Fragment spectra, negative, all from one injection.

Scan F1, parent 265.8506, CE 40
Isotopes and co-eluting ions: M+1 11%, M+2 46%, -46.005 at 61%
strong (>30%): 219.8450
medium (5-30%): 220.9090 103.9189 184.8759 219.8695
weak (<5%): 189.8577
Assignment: Likely inorganic or metal-containing ion. (p = 0.80). Elutes at 62 s.

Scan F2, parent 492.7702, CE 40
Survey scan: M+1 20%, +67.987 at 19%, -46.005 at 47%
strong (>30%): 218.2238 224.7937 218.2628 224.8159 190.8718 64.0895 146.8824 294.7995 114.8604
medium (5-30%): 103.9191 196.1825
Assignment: Likely inorganic or metal-containing ion. (p = 0.65). Elutes at 63 s.

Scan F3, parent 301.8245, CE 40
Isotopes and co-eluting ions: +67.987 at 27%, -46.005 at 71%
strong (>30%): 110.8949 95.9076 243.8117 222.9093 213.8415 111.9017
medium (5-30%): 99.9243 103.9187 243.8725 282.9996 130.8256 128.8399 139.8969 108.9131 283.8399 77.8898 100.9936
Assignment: Likely inorganic or metal-containing ion. (p = 0.80). Elutes at 64 s.

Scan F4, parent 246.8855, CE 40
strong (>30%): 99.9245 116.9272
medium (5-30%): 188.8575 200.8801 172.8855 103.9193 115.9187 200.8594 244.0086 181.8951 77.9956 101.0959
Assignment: Likely inorganic or metal-containing ion. (p = 0.80) The spectrum may be mixed. Elutes at 64 s.

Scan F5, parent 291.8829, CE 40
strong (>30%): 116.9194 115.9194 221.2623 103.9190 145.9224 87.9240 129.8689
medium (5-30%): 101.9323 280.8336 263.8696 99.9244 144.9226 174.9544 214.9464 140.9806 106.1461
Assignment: Likely inorganic or metal-containing ion. (p = 0.80) The spectrum may be mixed. Elutes at 63 s.

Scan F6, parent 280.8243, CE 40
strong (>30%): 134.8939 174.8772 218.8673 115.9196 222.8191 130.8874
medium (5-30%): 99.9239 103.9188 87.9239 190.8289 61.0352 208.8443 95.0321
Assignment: Likely inorganic or metal-containing ion. (p = 0.80) The spectrum may be mixed. Elutes at 63 s.

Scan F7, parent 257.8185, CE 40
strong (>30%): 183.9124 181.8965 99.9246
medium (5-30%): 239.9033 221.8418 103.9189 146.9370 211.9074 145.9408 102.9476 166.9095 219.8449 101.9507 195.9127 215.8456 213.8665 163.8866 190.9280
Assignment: Likely inorganic or metal-containing ion. (p = 0.80) The spectrum may be mixed. Elutes at 63 s.

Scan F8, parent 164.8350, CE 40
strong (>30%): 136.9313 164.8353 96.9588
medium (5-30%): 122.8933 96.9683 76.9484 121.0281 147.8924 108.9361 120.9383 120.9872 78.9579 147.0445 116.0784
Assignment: Likely inorganic or metal-containing ion. (p = 0.80) The spectrum may be mixed. Elutes at 63 s.

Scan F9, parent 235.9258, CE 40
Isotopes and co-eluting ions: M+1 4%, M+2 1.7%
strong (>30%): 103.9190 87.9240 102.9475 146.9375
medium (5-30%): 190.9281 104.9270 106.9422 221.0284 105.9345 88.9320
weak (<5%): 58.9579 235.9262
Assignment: Likely inorganic or metal-containing ion. (p = 0.80). Elutes at 64 s.

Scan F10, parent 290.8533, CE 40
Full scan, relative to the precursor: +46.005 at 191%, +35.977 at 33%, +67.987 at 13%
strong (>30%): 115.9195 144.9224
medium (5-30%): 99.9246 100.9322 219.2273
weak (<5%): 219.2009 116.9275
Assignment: Likely inorganic or metal-containing ion. (p = 0.80). Elutes at 62 s.

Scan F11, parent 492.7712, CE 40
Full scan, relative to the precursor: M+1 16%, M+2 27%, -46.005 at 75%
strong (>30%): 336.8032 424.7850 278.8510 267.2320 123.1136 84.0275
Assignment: Likely inorganic or metal-containing ion. This scan alone may not settle the call. (p = 0.78). Elutes at 64 s.

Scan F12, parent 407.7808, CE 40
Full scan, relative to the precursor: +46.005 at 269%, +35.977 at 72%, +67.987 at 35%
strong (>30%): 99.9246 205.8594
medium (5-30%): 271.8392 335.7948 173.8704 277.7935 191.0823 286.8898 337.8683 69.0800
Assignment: Likely inorganic or metal-containing ion. (p = 0.65). Elutes at 64 s.

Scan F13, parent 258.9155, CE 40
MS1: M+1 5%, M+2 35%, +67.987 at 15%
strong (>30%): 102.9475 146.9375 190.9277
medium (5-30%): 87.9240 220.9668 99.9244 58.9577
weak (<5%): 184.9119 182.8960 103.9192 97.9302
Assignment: Likely inorganic or metal-containing ion. (p = 0.80). Elutes at 64 s.

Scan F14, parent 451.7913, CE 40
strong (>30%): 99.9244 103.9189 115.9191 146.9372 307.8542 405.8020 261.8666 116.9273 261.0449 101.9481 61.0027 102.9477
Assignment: Likely inorganic or metal-containing ion. (p = 0.65) The spectrum may be mixed. Elutes at 63 s.

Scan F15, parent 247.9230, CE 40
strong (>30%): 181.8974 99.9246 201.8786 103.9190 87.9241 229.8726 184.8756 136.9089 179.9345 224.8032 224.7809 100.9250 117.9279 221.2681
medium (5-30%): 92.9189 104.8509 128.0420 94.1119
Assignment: Likely inorganic or metal-containing ion. (p = 0.80) The spectrum may be mixed. Elutes at 63 s.

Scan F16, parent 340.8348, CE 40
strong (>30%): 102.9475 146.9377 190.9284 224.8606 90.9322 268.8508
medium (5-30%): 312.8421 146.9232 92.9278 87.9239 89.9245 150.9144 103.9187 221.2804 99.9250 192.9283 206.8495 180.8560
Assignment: Likely inorganic or metal-containing ion. (p = 0.80) The spectrum may be mixed. Elutes at 64 s.

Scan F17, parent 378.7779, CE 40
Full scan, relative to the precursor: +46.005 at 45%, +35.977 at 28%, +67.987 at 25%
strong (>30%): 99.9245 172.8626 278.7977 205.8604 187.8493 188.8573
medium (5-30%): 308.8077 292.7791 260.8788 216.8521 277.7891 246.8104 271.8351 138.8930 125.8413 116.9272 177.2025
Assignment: Likely inorganic or metal-containing ion. (p = 0.80). Elutes at 62 s.

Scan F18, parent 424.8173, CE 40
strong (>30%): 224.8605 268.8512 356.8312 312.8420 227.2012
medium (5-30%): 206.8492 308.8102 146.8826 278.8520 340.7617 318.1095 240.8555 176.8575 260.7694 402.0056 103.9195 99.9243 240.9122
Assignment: Likely inorganic or metal-containing ion. (p = 0.80) The spectrum may be mixed. Elutes at 64 s.

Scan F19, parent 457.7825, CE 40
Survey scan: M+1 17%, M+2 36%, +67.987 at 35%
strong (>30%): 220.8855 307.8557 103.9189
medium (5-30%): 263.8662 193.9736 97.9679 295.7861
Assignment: Likely inorganic or metal-containing ion. (p = 0.65). Elutes at 62 s.

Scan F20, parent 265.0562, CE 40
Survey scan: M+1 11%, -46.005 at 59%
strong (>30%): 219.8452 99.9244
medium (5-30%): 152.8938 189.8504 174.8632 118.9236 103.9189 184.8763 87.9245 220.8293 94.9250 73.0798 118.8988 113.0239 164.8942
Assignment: Likely inorganic or metal-containing ion. (p = 0.80). Elutes at 62 s.

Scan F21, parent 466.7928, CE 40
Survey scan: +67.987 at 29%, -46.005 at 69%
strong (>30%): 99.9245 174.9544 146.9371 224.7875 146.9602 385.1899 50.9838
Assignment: Likely inorganic or metal-containing ion. (p = 0.80). Elutes at 62 s.

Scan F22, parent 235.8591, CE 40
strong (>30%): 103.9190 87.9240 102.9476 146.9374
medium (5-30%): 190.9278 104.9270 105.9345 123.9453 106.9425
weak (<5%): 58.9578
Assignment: Likely inorganic or metal-containing ion. (p = 0.80) The spectrum may be mixed. Elutes at 62 s.

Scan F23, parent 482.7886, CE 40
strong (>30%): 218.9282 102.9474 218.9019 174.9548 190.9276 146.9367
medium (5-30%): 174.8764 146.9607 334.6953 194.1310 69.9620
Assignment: Likely inorganic or metal-containing ion. (p = 0.65) The spectrum may be mixed. Elutes at 63 s.

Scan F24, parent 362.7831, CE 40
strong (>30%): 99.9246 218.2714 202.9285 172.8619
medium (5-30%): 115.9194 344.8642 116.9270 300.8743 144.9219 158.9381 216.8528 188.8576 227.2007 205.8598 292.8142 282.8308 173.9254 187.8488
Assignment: Likely inorganic or metal-containing ion. (p = 0.80) The spectrum may be mixed. Elutes at 63 s.

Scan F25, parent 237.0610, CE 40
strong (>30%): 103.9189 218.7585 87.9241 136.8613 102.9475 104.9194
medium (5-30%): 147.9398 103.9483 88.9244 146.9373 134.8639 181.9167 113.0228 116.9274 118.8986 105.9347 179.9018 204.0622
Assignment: Likely inorganic or metal-containing ion. (p = 0.80) The spectrum may be mixed. Elutes at 64 s.

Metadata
Source: Edwardsiella tarda
MS platform: Agilent 6470A
Material: Bacterial cells
Strain: ATCC 15947
Treatment: exogenous L-arginine
Time: 5 h
Medium: M9 minimal medium
Run details: sample source: Wild-type
Project: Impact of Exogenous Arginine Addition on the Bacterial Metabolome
